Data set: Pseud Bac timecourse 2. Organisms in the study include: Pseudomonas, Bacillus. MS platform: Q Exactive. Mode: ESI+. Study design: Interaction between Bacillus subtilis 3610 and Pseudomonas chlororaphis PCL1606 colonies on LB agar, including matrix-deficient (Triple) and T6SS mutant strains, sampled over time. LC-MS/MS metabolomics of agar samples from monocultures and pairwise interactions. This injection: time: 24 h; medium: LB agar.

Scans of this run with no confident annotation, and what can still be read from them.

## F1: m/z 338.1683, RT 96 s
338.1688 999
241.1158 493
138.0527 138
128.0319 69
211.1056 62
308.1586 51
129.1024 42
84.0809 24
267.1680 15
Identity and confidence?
[M+Na]+ of C14H25N3O5; a weak lead is Ser-Leu-Pro, CC(C)CC(NC(=O)C(N)CO)C(=O)N1CCCC1C(=O)O or something close to it. Likely class: Carboxylic acids and derivatives.
Chance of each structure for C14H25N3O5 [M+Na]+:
  Ser-Ile-Pro, CCC(C)C(NC(=O)C(N)CO)C(=O)N1CCCC1C(=O)O 9%
  Ser-Leu-Pro, CC(C)CC(NC(=O)C(N)CO)C(=O)N1CCCC1C(=O)O 4%
  none of these 87%
Annotated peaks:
  84.0809 C5H10N+
  128.0319 C3H7NNaO3+
  129.1024 C6H13N2O+
  138.0527 C5H9NNaO2+
  211.1056 C8H16N2NaO3+
  241.1158 C9H18N2NaO4+ (C5H7NO lost)
  308.1586 C13H23N3NaO4+ (CH2O lost)
  338.1688 C14H25N3NaO5+ precursor

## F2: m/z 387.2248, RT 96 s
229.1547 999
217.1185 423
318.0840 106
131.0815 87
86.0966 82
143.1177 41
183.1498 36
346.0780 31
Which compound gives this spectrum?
Ion C17H31N4O6+, likely [M+H]+ of C17H30N4O6; structure open.
Annotated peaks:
  86.0966 C5H12N+
  131.0815 C5H11N2O2+
  143.1177 C7H15N2O+
  217.1185 C9H17N2O4+
  229.1547 C11H21N2O3+

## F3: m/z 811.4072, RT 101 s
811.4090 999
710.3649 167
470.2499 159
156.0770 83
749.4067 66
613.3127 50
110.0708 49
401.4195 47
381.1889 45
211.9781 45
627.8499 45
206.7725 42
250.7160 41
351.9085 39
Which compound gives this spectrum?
Fragments with one fitting formula: 156.0770 C6H10N3O2+, 110.0708 C5H8N3+. Commonly read as 110.0708 (histidine immonium), though other structures fit.

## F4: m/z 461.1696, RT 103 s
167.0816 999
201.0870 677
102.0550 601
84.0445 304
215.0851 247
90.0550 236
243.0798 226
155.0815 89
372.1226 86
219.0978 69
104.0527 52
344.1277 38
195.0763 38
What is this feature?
Ion C18H29N4O8S+, likely [M+H]+ of C18H28N4O8S; structure open.
Chance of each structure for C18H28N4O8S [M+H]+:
  CSCCC(NC(=O)C1CCC(=O)N1)C(=O)NC(CCC(=O)O)C(=O)NC(C)C(=O)O (in silico) 13%
  none of these 87%
Annotated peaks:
  84.0445 C4H6NO+
  90.0550 C3H8NO2+
  102.0550 C4H8NO2+
  104.0527 C4H10NS+
  155.0815 C7H11N2O2+
  167.0816 C8H11N2O2+
  201.0870 C8H13N2O4+
  219.0978 C8H15N2O5+
  372.1226 C15H22N3O6S+ (C3H7NO2 lost)

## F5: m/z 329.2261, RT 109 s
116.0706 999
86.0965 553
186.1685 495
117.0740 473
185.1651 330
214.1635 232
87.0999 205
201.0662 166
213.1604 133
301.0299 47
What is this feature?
[M+H]+ of C16H29N3O4; a weak lead is Ile-Pro-Val, CCC(C)C(N)C(=O)N1CCCC1C(=O)NC(C(=O)O)C(C)C or something close to it. What was isolated is the M+1 isotope of that ion.

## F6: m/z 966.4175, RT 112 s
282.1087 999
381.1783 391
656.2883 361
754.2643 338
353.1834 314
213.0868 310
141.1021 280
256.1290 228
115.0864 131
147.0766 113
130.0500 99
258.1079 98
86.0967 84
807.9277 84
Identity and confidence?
Fragments with one fitting formula: 147.0766 C5H11N2O3+, 141.1021 C7H13N2O+, 130.0500 C5H8NO3+, 115.0864 C5H11N2O+, 86.0967 C5H12N+.

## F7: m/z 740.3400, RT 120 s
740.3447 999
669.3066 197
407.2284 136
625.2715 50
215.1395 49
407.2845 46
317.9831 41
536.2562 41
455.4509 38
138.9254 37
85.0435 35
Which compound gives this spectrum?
Ion C30H51N7NaO13+, likely [M+Na]+ of C30H51N7O13; structure open. This ion alone may not settle the call.
Annotated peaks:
  215.1395 C10H19N2O3+
  740.3447 C30H51N7NaO13+ precursor

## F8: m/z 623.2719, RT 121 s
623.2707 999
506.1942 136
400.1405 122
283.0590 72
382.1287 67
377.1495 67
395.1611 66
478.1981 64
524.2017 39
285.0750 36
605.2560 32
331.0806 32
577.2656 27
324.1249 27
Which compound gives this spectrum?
Candidate ion formulas, none certain: C32H39N4O9+ (score 0.10, explains 88%). Mass differences fit CH2O2 to 577.2656.

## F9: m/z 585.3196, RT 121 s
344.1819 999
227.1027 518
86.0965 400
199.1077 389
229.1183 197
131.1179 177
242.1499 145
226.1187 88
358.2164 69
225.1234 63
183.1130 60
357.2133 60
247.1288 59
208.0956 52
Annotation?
Fragments with one fitting formula: 131.1179 C6H15N2O+, 86.0965 C5H12N+. Commonly read as 86.0965 (leucine or isoleucine immonium), though other structures fit.

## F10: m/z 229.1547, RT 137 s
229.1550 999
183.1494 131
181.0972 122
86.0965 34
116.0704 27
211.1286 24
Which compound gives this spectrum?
Ion C11H21N2O3+, likely [M+H]+ of C11H20N2O3; structure open. Likely class: Carboxylic acids and derivatives.
Annotated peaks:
  86.0965 C5H12N+
  116.0704 C5H10NO2+
  181.0972 C9H13N2O2+ (C2H8O lost)
  183.1494 C10H19N2O+ (CH2O2 lost)
  229.1550 C11H21N2O3+ precursor

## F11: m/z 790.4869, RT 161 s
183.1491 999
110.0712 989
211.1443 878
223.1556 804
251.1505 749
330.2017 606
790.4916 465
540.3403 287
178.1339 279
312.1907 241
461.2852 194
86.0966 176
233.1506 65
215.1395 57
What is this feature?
Fragments with one fitting formula: 110.0712 C5H8N3+, 86.0966 C5H12N+. Commonly read as 110.0712 (histidine immonium), 86.0966 (leucine or isoleucine immonium), though other structures fit.

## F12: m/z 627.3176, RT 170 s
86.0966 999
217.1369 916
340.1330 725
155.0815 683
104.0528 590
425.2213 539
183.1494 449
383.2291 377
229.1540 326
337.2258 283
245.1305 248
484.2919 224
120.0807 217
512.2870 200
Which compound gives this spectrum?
Ion C28H47N6O8S+, likely [M+H]+ of C28H46N6O8S; structure open. A better scan would help confirm this.
Annotated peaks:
  86.0966 C5H12N+
  104.0528 C4H10NS+
  120.0807 C8H10N+
  155.0815 C7H11N2O2+
  183.1494 C10H19N2O+
  217.1369 C10H21N2OS+
  229.1540 C11H21N2O3+
  337.2258 C14H33N4O3S+
  383.2291 C18H31N4O5+
  512.2870 C27H38N5O5+

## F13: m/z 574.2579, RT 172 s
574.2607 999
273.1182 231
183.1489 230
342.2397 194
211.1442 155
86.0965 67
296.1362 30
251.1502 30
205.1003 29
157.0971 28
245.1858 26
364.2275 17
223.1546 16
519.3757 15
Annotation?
Fragments with one fitting formula: 157.0971 C7H13N2O2+, 86.0965 C5H12N+. Commonly read as 86.0965 (leucine or isoleucine immonium), though other structures fit.

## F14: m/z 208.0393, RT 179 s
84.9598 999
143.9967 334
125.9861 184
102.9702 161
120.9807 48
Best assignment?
Probably not a sample metabolite as such: calcium adduct ion, CaC7H10N3O2+.

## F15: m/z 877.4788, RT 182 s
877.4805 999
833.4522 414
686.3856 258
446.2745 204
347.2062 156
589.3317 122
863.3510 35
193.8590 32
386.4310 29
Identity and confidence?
[M+Na]+ of C43H66N8O10; a weak lead is CC(C)C(NC(=O)C(NC(=O)C1CCCN1C(=O)C(N)C(C)O)C(C)C)C(=O)NC(C(=O)N1CCCC1C(=O)N1CCCC1C(=O)NC(Cc1ccccc1)C(=O)O)C(C)C or something close to it.
Chance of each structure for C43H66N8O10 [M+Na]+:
  CC(C)C(NC(=O)C(NC(=O)C1CCCN1C(=O)C(N)C(C)O)C(C)C)C(=O)NC(C(=O)N1CCCC1C(=O)N1CCCC1C(=O)NC(Cc1ccccc1)C(=O)O)C(C)C 29%
  none of these 71%

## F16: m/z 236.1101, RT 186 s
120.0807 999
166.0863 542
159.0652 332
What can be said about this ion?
Fragments with one fitting formula: 120.0807 C8H10N+. Commonly read as 120.0807 (phenylalanine immonium), though other structures fit.

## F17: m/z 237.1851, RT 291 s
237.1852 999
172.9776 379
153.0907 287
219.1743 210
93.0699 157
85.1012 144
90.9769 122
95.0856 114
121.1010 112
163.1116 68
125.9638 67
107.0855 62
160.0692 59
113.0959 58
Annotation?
The ion is C15H25O2+.
Annotated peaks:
  85.1012 C6H13+
  93.0699 C7H9+
  95.0856 C7H11+
  107.0855 C8H11+
  113.0959 C7H13O+
  121.1010 C9H13+
  153.0907 C9H13O2+ (C6H12 lost)
  163.1116 C11H15O+ (C4H10O lost)
  219.1743 C15H23O+ (H2O lost)
  237.1852 C15H25O2+ precursor

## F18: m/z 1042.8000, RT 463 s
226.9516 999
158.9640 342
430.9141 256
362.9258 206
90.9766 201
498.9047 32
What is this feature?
Probably not a sample metabolite as such: salt cluster ion, C15H11O26F6Na14+.

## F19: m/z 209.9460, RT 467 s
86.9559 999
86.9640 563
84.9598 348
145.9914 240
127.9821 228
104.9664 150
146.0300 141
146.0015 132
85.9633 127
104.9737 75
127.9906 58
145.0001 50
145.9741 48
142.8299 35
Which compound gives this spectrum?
Reads as inorganic or metal-containing ion.

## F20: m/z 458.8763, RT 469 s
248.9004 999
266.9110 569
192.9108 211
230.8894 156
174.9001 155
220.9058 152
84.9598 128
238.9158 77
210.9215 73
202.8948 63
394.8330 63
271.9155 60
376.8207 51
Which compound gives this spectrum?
Reads as inorganic or metal-containing ion.
